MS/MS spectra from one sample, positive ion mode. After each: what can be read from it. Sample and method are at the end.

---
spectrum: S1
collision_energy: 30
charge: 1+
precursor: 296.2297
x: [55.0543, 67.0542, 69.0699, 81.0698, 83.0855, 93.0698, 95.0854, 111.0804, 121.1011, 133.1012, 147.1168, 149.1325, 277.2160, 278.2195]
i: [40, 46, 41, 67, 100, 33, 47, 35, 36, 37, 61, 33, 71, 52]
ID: Ion formula C18H31O3+; adduct and structure open. The selected precursor is its M+1 isotope peak. Observed at 3.8 min.

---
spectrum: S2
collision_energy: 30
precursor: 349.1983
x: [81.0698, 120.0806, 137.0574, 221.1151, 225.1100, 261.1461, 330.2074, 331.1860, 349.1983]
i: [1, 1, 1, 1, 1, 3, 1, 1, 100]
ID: Tentative formulas, best first: C18H30NaO5+ (score 0.34, explains 69%). Fragments with one fitting formula: 120.0806 C8H10N+, 81.0698 C6H9+. Commonly read as 120.0806 (phenylalanine immonium), though other structures fit. Observed at 3.8 min.

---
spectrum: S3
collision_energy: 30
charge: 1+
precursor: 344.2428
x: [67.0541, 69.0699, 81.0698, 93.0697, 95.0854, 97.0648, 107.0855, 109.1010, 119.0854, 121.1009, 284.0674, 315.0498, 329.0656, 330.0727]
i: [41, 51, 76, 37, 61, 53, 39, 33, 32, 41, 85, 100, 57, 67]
label: ["C5H7+", "C5H9+", "C6H9+", "C7H9+", "C7H11+", "C6H9O+", "C8H11+", "C8H13+", "C9H11+", "C9H13+", null, null, null, null]
ID: Tentative composition C18H34NO5+. This ion alone may not settle the call. Observed at 3.8 min.

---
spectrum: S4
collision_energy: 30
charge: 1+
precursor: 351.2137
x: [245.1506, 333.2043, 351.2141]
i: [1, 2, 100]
label: ["C14H22NaO2+", "C18H30NaO4+ (loss of H2O)", "C18H32NaO5+ (precursor)"]
ID: Ion formula C18H32NaO5+; adduct and structure open. This scan alone may not settle the call. Observed at 3.9 min.

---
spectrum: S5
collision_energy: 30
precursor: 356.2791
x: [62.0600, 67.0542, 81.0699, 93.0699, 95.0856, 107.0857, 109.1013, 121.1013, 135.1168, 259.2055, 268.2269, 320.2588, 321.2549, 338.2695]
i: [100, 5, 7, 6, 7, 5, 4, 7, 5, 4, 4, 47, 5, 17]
label: ["C2H8NO+", "C5H7+", "C6H9+", "C7H9+", "C7H11+", "C8H11+", "C8H13+", "C9H13+", "C10H15+", "C18H27O+ (loss of C2H11NO3)", "C16H30NO2+ (loss of C4H8O2)", "C20H34NO2+ (loss of 2 H2O)", null, "C20H36NO3+ (loss of H2O)"]
ID: Tentatively the lipid NAE 18:2;O2 (C20H37NO4, [M+H]+). Observed at 3.9 min.

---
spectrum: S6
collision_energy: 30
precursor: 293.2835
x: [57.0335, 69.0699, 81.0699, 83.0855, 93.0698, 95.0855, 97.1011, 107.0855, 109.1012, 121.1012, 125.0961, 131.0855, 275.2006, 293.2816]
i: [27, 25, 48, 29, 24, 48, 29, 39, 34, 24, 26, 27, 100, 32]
label: ["C3H5O+", "C5H9+", "C6H9+", "C6H11+", "C7H9+", "C7H11+", "C7H13+", "C8H11+", "C8H13+", "C9H13+", "C8H13O+", null, null, "C20H37O+ (precursor)"]
ID: Tentative composition C20H37O+. The spectrum may be mixed. Observed at 3.9 min.

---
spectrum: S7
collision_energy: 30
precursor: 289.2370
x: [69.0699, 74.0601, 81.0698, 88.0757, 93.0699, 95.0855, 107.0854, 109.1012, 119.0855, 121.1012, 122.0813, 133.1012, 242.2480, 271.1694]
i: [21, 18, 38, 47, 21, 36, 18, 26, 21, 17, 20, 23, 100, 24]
label: ["C5H9+", null, "C6H9+", null, "C7H9+", "C7H11+", "C8H11+", "C8H13+", "C9H11+", "C9H13+", null, "C10H13+", null, null]
ID: Ion formula C16H33O4+; adduct and structure open. This ion alone may not settle the call. Observed at 3.9 min.

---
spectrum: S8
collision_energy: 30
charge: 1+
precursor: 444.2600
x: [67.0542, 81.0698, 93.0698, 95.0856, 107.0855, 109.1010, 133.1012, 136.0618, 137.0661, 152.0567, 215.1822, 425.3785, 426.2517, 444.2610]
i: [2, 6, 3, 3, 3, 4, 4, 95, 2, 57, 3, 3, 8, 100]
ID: Tentative formulas, best first: C23H34N5O4+ (score 0.74, explains 81%). If right, neutral C23H33N5O4, [M+H]+. If C23H34N5O4+: peaks explained: 152.0567 C5H6N5O+, 136.0618 C5H6N5+, 133.1012 C10H13+, 109.1010 C8H13+, 81.0698 C6H9+. Observed at 3.9 min.

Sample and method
Source: Medicago sativa (alfalfa silage)
Instrument: Thermo Orbitrap Exploris 120
Treatment: Lactiplantibacillus plantarum BX62 inoculation
Material: alfalfa silage
Method: positive mode
Sample: chromatography: Reversed phase; Phenomenex Kinetex HILIC (50 x 2.1 mm, 2.6 μm); factor: BX62 inoculation; sample source: BX62 Silage
Project: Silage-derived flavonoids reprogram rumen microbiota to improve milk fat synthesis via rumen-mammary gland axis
